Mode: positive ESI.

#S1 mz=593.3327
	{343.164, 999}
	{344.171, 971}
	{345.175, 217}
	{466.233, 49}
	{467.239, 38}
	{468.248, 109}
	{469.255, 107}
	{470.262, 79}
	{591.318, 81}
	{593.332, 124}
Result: Ion C33H45N4O6+, likely [M+H]+ of C33H44N4O6; structure open. Confidence 0.88. Retention 251 s.
Candidates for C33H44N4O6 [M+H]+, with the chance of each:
0.12 CCC1=C(C)C(=O)NC1CC1=NC(=Cc2[nH]c(CC3NC(=O)C(CC)C3C)c(C)c2CCC(=O)O)C(CCC(=O)O)=C1C (in silico)
0.04 CCC=C(C)C(Cc1[nH]c(C=C2N=C(CC3NC(=O)C(C)=C3CC)C(C)=C2CCC(=O)O)c(CCC(=O)O)c1C)NC=O
0.84 other
Peak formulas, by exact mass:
m/z 593.332 C33H45N4O6+ (precursor)
m/z 470.262 C26H36N3O5+
m/z 469.255 C28H37O6+

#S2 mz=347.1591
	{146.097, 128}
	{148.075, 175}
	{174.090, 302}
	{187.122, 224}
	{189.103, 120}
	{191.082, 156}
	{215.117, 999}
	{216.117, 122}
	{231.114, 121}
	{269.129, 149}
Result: Best ion formula, uncertain: C18H23N2O5+. A better scan would help confirm this. Confidence 0.71. Retention 255 s.
Peak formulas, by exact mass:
m/z 269.129 C16H17N2O2+ (C2H6O3 lost)
m/z 231.114 C13H15N2O2+
m/z 215.117 C13H15N2O+
m/z 191.082 C10H11N2O2+
m/z 189.103 C11H13N2O+
m/z 187.122 C12H15N2+
m/z 174.090 C11H12NO+
m/z 148.075 C9H10NO+
m/z 146.097 C10H12N+

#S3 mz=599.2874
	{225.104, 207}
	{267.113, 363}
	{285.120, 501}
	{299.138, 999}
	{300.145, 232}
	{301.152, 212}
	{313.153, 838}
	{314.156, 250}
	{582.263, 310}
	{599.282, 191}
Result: Tentatively C=CC1=C(C)C(=Cc2[nH]c(Cc3[nH]c(C=C4NC(=O)C(C)=C4C=C)c(C)c3CCC(=O)O)c(CCC(=O)OC)c2C)NC1=O or a related isomer (C34H38N4O6, [M+H]+). Likely class: Tetrapyrroles and derivatives. Confidence 0.51. Retention 257 s.
Candidates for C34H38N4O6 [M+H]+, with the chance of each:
0.06 C=CC1=C(C)C(=Cc2[nH]c(Cc3[nH]c(C=C4NC(=O)C(C)=C4C=C)c(C)c3CCC(=O)O)c(CCC(=O)OC)c2C)NC1=O
0.04 C=CC1=C(C)C(=O)NC1=Cc1[nH]c(Cc2[nH]c(C=C3NC(=O)C(C)=C3C=C)c(C)c2CCC(=O)OC)c(CCC(=O)O)c1C
0.90 other
Peak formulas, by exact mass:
m/z 599.282 C34H39N4O6+ (precursor)
m/z 582.263 C34H36N3O6+ (NH3 lost)
m/z 300.145 C14H22NO6+
m/z 225.104 C14H13N2O+

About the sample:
Species: Homo sapiens
Acquired on: maXis
Material: plasma
Data set: S aureus infection biomarkers
MassIVE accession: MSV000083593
